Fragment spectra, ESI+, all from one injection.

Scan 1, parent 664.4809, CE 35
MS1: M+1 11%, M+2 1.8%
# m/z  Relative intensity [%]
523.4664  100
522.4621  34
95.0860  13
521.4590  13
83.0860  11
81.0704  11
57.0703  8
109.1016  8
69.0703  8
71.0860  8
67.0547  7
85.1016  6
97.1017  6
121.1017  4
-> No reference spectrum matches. Formula: undetermined. Fragments with one fitting formula: 109.1016 C8H13+, 95.0860 C7H11+, 83.0860 C6H11+, 81.0704 C6H9+, 57.0703 C4H9+. Retention 11.5 min.

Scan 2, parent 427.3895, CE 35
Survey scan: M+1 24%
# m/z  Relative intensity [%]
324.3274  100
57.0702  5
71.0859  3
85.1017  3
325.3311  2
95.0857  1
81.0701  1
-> [M+H]+ of C25H50N2O3; a weak lead is carboxymethyl-dimethyl-[3-(octadecanoylamino)propyl]azanium, CCCCCCCCCCCCCCCCCC(=O)NCCC[N+](C)(C)CC(=O)[O-] or something close to it. Class: Carboxylic acids and derivatives. Retention 11.4 min.
Chance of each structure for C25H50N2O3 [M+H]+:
  carboxymethyl-dimethyl-[3-(octadecanoylamino)propyl]azanium, CCCCCCCCCCCCCCCCCC(=O)NCCC[N+](C)(C)CC(=O)[O-] 0.54
  CC(C)CCCCCCCCCCCCCCC(=O)NCCC[N+](C)(C)CC(=O)[O-] 0.03
  not listed 0.43

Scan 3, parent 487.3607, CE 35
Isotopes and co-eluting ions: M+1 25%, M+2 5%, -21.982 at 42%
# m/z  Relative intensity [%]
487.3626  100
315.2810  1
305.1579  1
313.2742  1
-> C25H52NaO7+; most likely C25H52O7 as [M+Na]+. No structure assigned. Class: Organooxygen compounds. This ion alone may not settle the call. Retention 11.4 min.

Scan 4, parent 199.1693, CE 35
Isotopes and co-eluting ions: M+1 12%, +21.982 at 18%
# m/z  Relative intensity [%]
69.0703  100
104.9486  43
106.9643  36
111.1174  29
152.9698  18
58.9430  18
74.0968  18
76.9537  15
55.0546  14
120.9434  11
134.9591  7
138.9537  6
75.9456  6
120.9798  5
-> Ion formula C12H23O2+; adduct and structure open. Much of the strong signal is not assigned to this ion. Retention 11.3 min.

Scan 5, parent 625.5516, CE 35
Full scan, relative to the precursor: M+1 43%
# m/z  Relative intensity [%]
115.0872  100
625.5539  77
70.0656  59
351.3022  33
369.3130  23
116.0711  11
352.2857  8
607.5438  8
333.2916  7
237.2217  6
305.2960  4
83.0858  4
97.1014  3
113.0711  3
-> [M+H]+ of C37H72N2O5; a weak lead is CCCCCCCCCCCCCCCC(=O)OC(CCCCCCCCCCCCC)CC(=O)NC(CCCN)C(=O)O or something close to it. Retention 11.5 min.
Chance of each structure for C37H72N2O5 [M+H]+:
  CCCCCCCCCCCCCCCC(=O)OC(CCCCCCCCCCCCC)CC(=O)NC(CCCN)C(=O)O 0.42
  CCCCCCCCCCCCCCCC(=O)OC(CCCCCCCC)CCCCCCC(=O)NC(CCCN)C(=O)O 0.04
  not listed 0.54

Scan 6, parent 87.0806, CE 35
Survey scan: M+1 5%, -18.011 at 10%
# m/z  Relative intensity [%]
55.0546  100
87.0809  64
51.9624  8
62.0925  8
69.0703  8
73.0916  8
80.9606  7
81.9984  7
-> C5H11O+; most likely C5H10O as [M+H]+. No structure assigned. Retention 11.3 min.
Chance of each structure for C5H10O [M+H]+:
  2-Pentanone, CCCC(C)=O 0.31
  Methyl isopropyl ketone, CC(=O)C(C)C 0.08
  3-Pentanone, CCC(=O)CC 0.05
  not listed 0.56

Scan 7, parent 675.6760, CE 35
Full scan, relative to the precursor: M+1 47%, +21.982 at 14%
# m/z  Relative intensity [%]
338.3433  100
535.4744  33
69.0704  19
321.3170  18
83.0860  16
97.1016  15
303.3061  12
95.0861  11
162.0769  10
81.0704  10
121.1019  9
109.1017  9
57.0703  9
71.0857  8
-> A weak lead: FA 22:1 amide, C22H43NO, [2M+H]+. This ion alone may not settle the call. Retention 11.2 min.

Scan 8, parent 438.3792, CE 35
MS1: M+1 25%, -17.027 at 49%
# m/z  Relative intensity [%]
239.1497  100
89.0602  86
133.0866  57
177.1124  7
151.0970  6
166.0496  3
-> Fragment formulas: 239.1497 C10H23O6+, 151.0970 C6H15O4+. C23H52NO6+; most likely C23H48O6 as [M+NH4]+. No structure assigned. Retention 11.4 min.
Chance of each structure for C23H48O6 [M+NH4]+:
  2-[2-[2-[2-(2-tridecoxyethoxy)ethoxy]ethoxy]ethoxy]ethanol, CCCCCCCCCCCCCOCCOCCOCCOCCOCCO 0.20
  CCCCCCCCCCCC(C)OCCOCCOCCOCCOCCO (in silico) 0.11
  not listed 0.69

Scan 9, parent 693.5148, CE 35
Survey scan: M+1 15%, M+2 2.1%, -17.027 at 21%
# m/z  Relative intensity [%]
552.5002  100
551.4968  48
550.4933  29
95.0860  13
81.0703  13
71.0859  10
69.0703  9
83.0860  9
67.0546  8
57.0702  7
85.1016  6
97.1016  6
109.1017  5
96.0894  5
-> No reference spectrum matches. Formula: undetermined. Fragments with one fitting formula: 95.0860 C7H11+, 83.0860 C6H11+, 81.0703 C6H9+, 71.0859 C5H11+, 69.0703 C5H9+. Retention 11.3 min.

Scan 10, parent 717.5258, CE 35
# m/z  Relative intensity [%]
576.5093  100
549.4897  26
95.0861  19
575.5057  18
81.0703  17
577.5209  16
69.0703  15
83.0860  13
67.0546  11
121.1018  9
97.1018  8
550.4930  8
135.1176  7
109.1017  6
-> Ion formula C39H75NO8P+; adduct and structure open. The selected precursor is its M+1 isotope peak. Retention 11.4 min.

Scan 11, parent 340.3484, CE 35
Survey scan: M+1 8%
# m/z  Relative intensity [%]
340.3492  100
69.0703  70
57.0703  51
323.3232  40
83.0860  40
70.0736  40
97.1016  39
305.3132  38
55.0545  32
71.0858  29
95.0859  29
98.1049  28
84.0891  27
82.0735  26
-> A weak lead: FA 22:1 amide, C22H43NO, [M+H]+. The selected precursor is its M+2 isotope peak. Retention 11.2 min.

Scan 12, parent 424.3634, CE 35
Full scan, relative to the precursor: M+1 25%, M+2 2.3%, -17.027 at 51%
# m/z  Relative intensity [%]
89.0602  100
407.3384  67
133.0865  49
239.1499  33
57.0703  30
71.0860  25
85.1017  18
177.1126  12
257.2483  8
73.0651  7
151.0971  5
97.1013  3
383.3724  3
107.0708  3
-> Main product ions: 407.3384 C22H47O6+, 239.1499 C10H23O6+, 71.0860 C5H11+, 57.0703 C4H9+. [M+NH4]+ of C22H46O6; probably Laureth-5, CCCCCCCCCCCCOCCOCCOCCOCCOCCO or a near isomer. Retention 11.2 min.
Chance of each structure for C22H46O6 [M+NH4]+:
  Laureth-5, CCCCCCCCCCCCOCCOCCOCCOCCOCCO 0.75
  not listed 0.25

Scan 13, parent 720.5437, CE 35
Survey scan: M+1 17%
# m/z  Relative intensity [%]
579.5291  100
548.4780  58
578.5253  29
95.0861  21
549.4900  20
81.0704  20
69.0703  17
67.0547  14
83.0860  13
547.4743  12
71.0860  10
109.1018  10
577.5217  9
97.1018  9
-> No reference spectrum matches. Formula: undetermined. Fragments with one fitting formula: 95.0861 C7H11+, 83.0860 C6H11+, 81.0704 C6H9+, 69.0703 C5H9+, 67.0547 C5H7+. Retention 11.7 min.

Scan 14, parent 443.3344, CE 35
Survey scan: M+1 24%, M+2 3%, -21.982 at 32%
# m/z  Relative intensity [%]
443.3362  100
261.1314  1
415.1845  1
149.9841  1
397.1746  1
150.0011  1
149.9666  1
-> C23H48NaO6+; most likely C23H48O6 as [M+Na]+. No structure assigned. Retention 11.4 min.

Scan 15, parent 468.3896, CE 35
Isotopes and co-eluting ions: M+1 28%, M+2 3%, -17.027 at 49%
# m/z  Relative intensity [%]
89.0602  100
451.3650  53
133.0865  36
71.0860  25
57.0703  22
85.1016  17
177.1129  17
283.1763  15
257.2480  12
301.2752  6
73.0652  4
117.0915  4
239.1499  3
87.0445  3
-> [M+NH4]+ of C24H50O7; a weak lead is Hexaethylene glycol monododecyl ether, CCCCCCCCCCCCOCCOCCOCCOCCOCCOCCO or something close to it. Retention 11.2 min.
Chance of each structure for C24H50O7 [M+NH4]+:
  Hexaethylene glycol monododecyl ether, CCCCCCCCCCCCOCCOCCOCCOCCOCCOCCO 0.57
  not listed 0.43

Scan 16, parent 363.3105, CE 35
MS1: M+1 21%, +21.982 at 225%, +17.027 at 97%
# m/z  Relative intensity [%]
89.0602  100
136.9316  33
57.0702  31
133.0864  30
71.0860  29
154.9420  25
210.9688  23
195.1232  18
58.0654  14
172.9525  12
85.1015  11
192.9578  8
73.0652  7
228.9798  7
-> [M+H]+ of C20H42O5; a weak lead is 3,6,9,12-Tetraoxatetracosan-1-ol, CCCCCCCCCCCCOCCOCCOCCOCCO or something close to it. Class: Organooxygen compounds. Retention 11.2 min.
Chance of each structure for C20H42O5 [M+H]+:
  3,6,9,12-Tetraoxatetracosan-1-ol, CCCCCCCCCCCCOCCOCCOCCOCCO 0.29
  2-[2-[2-[2-(3-methylundecoxy)ethoxy]ethoxy]ethoxy]ethanol, CCCCCCCCC(C)CCOCCOCCOCCOCCO 0.03
  not listed 0.68

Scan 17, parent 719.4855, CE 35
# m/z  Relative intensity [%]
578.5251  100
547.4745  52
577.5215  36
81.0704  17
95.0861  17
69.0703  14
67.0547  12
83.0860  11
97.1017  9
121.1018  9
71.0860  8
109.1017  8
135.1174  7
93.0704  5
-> Assigned ions: 577.5215 C37H69O4+, 547.4745 C35H63O4+, 81.0704 C6H9+. Best ion formula, uncertain: C38H72O10P+. The spectrum may be mixed. Retention 11.6 min.

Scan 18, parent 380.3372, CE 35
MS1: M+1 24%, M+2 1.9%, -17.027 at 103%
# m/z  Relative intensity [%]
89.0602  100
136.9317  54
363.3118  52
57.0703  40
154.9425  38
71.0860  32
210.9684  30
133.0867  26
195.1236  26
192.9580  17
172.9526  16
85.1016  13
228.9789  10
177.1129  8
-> Fragment formulas: 363.3118 C20H43O5+, 195.1236 C8H19O5+, 85.1016 C6H13+, 71.0860 C5H11+, 57.0703 C4H9+. [M+NH4]+ of C20H42O5; probably 3,6,9,12-Tetraoxatetracosan-1-ol, CCCCCCCCCCCCOCCOCCOCCOCCO or a near isomer. Class: Organooxygen compounds. Retention 11.2 min.
Chance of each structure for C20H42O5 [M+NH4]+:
  3,6,9,12-Tetraoxatetracosan-1-ol, CCCCCCCCCCCCOCCOCCOCCOCCO 0.73
  2-[2-[2-[2-(9-methylundecoxy)ethoxy]ethoxy]ethoxy]ethanol, CCC(C)CCCCCCCCOCCOCCOCCOCCO 0.03
  2-[2-[2-[2-(10-methylundecoxy)ethoxy]ethoxy]ethoxy]ethanol, CC(C)CCCCCCCCCOCCOCCOCCOCCO 0.03
  not listed 0.21

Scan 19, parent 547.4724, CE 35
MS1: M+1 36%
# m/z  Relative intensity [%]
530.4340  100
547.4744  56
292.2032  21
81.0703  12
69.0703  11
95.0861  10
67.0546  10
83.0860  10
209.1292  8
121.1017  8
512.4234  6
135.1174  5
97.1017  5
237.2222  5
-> Fragments: 95.0861 C7H11+, 81.0703 C6H9+, 69.0703 C5H9+, 67.0546 C5H7+. Best ion formula, uncertain: C35H63O4+. Retention 11.7 min.

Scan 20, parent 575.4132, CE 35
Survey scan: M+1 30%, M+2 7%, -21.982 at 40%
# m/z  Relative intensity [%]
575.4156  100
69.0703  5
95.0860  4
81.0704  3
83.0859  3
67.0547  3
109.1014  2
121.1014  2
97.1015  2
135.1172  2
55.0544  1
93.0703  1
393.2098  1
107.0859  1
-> C29H60NaO9+; most likely C29H60O9 as [M+Na]+. No structure assigned. This ion alone may not settle the call. Retention 11.4 min.

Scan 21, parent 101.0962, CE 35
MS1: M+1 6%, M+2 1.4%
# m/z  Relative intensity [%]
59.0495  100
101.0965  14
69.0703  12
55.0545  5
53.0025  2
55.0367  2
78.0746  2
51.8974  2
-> [M+H]+ of C6H12O; best candidate, uncertain: Methyl isobutyl ketone, CC(=O)CC(C)C. Retention 11.4 min.
Chance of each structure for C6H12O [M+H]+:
  Methyl isobutyl ketone, CC(=O)CC(C)C 0.67
  not listed 0.33

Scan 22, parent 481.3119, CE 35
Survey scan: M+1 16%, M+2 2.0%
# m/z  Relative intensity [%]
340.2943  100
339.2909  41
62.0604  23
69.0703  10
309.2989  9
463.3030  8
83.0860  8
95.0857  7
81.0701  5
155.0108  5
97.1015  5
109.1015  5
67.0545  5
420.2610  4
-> Ion formula C23H47NO7P+; adduct and structure open. The selected precursor is its M+1 isotope peak. Retention 11.2 min.

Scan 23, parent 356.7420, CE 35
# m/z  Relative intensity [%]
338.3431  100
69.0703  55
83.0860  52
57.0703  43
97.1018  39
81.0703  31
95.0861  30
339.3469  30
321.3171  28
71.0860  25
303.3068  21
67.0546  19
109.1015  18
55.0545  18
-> Likely multiply charged ion. This ion alone may not settle the call. The spectrum may be mixed. Retention 11.4 min.

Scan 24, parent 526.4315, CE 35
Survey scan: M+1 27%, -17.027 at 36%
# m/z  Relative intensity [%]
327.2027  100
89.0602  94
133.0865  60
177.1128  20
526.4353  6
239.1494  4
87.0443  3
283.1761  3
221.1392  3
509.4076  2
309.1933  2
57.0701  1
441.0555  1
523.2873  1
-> C27H60NO8+; most likely C27H56O8 as [M+NH4]+. No structure assigned. Retention 11.4 min.

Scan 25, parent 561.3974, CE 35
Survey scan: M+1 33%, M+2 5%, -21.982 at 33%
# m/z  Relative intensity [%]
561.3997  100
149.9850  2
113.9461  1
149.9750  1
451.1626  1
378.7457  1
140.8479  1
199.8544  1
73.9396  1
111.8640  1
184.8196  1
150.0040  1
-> Ion formula C28H58NaO9+; adduct and structure open. This ion alone may not settle the call. Retention 11.2 min.

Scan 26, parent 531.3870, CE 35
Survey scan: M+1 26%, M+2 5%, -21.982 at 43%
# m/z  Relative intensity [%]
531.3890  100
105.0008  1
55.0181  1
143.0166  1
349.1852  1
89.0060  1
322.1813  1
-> Ion formula C27H56NaO8+; adduct and structure open. This ion alone may not settle the call. Retention 11.4 min.

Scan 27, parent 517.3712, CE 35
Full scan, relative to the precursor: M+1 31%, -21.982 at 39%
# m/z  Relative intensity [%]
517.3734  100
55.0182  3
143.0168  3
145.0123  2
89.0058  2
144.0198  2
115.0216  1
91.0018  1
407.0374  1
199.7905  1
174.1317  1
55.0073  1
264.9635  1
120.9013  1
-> Ion formula C26H54NaO8+; adduct and structure open. This ion alone may not settle the call. Retention 11.2 min.

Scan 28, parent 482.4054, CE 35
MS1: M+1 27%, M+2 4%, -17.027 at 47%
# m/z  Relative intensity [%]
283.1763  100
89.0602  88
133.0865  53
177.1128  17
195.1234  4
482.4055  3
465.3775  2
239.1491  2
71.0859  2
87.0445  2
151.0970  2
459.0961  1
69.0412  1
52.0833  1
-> Main product ions: 283.1763 C12H27O7+, 195.1234 C8H19O5+. C25H56NO7+; most likely C25H52O7 as [M+NH4]+. No structure assigned. Class: Organooxygen compounds. Retention 11.4 min.
Chance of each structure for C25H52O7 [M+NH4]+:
  CCCCCCCCCCCCCOCCOCCOCCOCCOCCOCCO 0.27
  CCCCCCCCCCCC(C)OCCOCCOCCOCCOCCOCCO (in silico) 0.08
  not listed 0.65

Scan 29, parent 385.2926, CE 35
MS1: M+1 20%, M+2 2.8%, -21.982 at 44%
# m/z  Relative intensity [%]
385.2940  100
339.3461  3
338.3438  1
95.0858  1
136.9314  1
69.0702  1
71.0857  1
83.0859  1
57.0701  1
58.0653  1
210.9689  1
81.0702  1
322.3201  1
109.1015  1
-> Ion formula C20H42NaO5+; adduct and structure open. This ion alone may not settle the call. Retention 11.2 min.

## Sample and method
Species: Vibrio cholerae
MS platform: Thermo Fusion Orbitrap
Method: rp pos
Material: bacterial cells
Strain: N16961 background
This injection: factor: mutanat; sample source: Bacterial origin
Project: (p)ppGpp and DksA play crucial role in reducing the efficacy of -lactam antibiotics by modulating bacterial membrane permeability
